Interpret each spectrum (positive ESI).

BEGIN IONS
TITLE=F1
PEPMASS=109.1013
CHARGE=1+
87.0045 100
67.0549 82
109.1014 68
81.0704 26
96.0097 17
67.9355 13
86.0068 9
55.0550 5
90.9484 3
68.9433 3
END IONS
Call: The ion is C8H13+. A better scan would help confirm this. RT = 374 s

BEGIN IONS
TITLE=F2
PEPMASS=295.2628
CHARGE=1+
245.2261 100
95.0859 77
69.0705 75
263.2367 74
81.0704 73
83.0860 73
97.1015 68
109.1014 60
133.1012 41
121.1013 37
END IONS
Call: Tentatively the lipid FA 18:1;O methyl ester (C19H36O3, [M+H-H2O]+). RT = 374 s.
Peak formulas, by exact mass: m/z 69.0705 C5H9+; m/z 81.0704 C6H9+; m/z 83.0860 C6H11+; m/z 95.0859 C7H11+; m/z 97.1015 C7H13+; m/z 109.1014 C8H13+; m/z 121.1013 C9H13+; m/z 133.1012 C10H13+; m/z 245.2261 C18H29+ loss of CH6O2; m/z 263.2367 C18H31O+ loss of CH4O

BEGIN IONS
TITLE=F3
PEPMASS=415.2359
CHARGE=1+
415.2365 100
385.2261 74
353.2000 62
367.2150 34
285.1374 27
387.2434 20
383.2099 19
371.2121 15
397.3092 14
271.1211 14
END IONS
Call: Losses from the precursor: CH2O to 385.2261, CH4O to 383.2099. Formula: undetermined. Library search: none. RT = 375 s

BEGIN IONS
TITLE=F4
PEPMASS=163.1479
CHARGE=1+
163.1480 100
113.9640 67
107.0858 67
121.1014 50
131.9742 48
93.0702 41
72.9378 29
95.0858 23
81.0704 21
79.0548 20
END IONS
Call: The ion is C12H19+. RT = 375 s.
Peak formulas, by exact mass: m/z 79.0548 C6H7+ loss of C6H12; m/z 81.0704 C6H9+ loss of C6H10; m/z 93.0702 C7H9+ loss of C5H10; m/z 95.0858 C7H11+ loss of C5H8; m/z 107.0858 C8H11+ loss of C4H8; m/z 121.1014 C9H13+ loss of C3H6; m/z 163.1480 C12H19+ precursor

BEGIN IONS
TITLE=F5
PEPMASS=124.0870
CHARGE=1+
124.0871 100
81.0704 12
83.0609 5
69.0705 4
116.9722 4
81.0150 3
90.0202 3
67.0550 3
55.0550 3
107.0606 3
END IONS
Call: Ion formula probably C6H10N3+. RT = 377 s

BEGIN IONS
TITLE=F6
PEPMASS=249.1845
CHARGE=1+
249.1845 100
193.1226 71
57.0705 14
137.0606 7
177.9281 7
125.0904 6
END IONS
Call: Likely 3',5'-Bis(tert-butyl)-4'-hydroxyacetophenone, CC(=O)c1cc(C(C)(C)C)c(O)c(C(C)(C)C)c1 (C16H24O2, [M+H]+). RT = 378 s.
Candidates for C16H24O2 [M+H]+, with the chance of each: 0.76 3',5'-Bis(tert-butyl)-4'-hydroxyacetophenone, CC(=O)c1cc(C(C)(C)C)c(O)c(C(C)(C)C)c1; 0.03 1-(3,5-ditert-butyl-2-hydroxyphenyl)ethanone, CC(=O)c1cc(C(C)(C)C)cc(C(C)(C)C)c1O; 0.03 7-tert-butyl-2,2,8-trimethyl-3,4-dihydrochromen-6-ol, Cc1c2c(cc(O)c1C(C)(C)C)CCC(C)(C)O2; 0.18 not listed
Peak formulas, by exact mass: m/z 57.0705 C4H9+ from *C(C)(C)C; m/z 137.0606 C8H9O2+; m/z 193.1226 C12H17O2+ from *c1cc(C(C)=O)cc(C(C)(C)C)c1O; m/z 249.1845 C16H25O2+ precursor

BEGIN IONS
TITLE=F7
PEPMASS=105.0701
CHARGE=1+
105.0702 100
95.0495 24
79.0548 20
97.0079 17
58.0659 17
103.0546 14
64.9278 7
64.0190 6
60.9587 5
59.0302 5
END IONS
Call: Ion formula probably C8H9+. A better scan would help confirm this. RT = 381 s

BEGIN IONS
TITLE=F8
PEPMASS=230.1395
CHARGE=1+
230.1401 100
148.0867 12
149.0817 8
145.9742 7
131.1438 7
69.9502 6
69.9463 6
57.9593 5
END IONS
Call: The ion is C12H16N5+. A better scan would help confirm this. RT = 381 s

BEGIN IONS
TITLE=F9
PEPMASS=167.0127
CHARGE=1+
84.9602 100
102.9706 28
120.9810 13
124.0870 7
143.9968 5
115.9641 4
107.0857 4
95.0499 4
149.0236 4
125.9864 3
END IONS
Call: Likely inorganic or metal-containing ion. RT = 382 s

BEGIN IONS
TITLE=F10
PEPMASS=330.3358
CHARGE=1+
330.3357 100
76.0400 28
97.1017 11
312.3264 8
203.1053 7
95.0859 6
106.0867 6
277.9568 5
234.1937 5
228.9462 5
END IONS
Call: Ion formula probably C20H44NO2+. RT = 383 s.
Peak formulas, by exact mass: m/z 76.0400 C2H6NO2+; m/z 95.0859 C7H11+; m/z 97.1017 C7H13+; m/z 106.0867 C4H12NO2+; m/z 312.3264 C20H42NO+ loss of H2O; m/z 330.3357 C20H44NO2+ precursor

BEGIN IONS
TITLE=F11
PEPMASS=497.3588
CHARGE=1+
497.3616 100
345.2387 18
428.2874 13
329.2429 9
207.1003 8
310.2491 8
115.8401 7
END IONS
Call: Ion formula probably C30H50NaO4+. A better scan would help confirm this. RT = 383 s.
Candidates for C30H50O4 [M+Na]+, with the chance of each: 0.18 Bryodulcosigenin, CC(CCC(O)C(C)(C)O)C1CCC2(C)C3CC=C4C(CCC(O)C4(C)C)C3(C)C(=O)CC12C; 0.82 not listed
Peak formulas, by exact mass: m/z 207.1003 C10H16NaO3+; m/z 345.2387 C20H34NaO3+; m/z 497.3616 C30H50NaO4+ precursor

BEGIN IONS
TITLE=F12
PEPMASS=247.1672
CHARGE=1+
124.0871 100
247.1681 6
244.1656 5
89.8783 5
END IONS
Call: Ion formula probably C12H19N6+. A better scan would help confirm this. RT = 385 s.
Peak formulas, by exact mass: m/z 124.0871 C6H10N3+; m/z 247.1681 C12H19N6+ precursor

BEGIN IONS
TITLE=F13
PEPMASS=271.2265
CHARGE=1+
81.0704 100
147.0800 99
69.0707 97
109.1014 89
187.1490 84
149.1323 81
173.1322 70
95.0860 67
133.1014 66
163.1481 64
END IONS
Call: Ion formula probably C16H31O3+. RT = 386 s.
Candidates for C16H30O3 [M+H]+, with the chance of each: 0.29 CC1(O)CCC2C(C)(C)C(O)CCC2(C)C1CCO; 0.06 COC1(C)CCC(C(C)C)C(O)C2C1CCC2(C)O; 0.05 CC(CC(CO)CO)C1CCC2C(O)CCCC12C; 0.60 not listed
Peak formulas, by exact mass: m/z 69.0707 C5H9+; m/z 81.0704 C6H9+; m/z 95.0860 C7H11+; m/z 109.1014 C8H13+; m/z 133.1014 C10H13+; m/z 149.1323 C11H17+; m/z 173.1322 C13H17+ loss of C3H14O3; m/z 187.1490 C14H19+ loss of C2H12O3

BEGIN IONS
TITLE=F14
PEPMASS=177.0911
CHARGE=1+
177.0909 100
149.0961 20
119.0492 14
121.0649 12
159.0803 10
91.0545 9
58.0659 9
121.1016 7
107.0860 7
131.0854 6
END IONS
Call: Likely formula C11H12O2 ([M+H]+, ion C11H13O2+). RT = 387 s.
Peak formulas, by exact mass: m/z 91.0545 C7H7+ loss of C4H6O2; m/z 107.0860 C8H11+ loss of C3H2O2; m/z 119.0492 C8H7O+ loss of C3H6O; m/z 121.0649 C8H9O+ loss of C3H4O; m/z 121.1016 C9H13+ loss of C2O2; m/z 131.0854 C10H11+ loss of CH2O2; m/z 149.0961 C10H13O+ loss of CO; m/z 159.0803 C11H11O+ loss of H2O; m/z 177.0909 C11H13O2+ precursor

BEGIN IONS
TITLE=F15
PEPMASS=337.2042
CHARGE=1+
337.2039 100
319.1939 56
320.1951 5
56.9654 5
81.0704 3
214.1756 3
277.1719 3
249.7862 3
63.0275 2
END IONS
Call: Losses from the precursor: H2O to 319.1939. Low-mass fragments fit 81.0704 C6H9+. Formula candidates: C19H30ClN2O+ 0.34. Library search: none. RT = 388 s

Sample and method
Organism or sample type: Rattus norvegicus
Mass spectrometer: Q Exactive
Study design: Male Sprague Dawley rats were fed a control diet or a prebiotic diet (galactooligosaccharides and polydextrose) and fecal and plasma metabolomes were profiled by untargeted LC-MS/MS. Some animals were also subjected to sleep deprivation or social defeat stress. Samples were taken over several time points, alongside environmental samples, blanks and standards.
Time: time point 2
Method: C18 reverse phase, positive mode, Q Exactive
Material: feces
Latitude and longitude as deposited: 42.06 N, 87.67 W
Strain: Sprague Dawley
Treatment: prebiotic diet (GOS and polydextrose)
Extract: methanol-water methanol-water (1:1)
Title: ONR Primary - Stool and Plasma
Keywords: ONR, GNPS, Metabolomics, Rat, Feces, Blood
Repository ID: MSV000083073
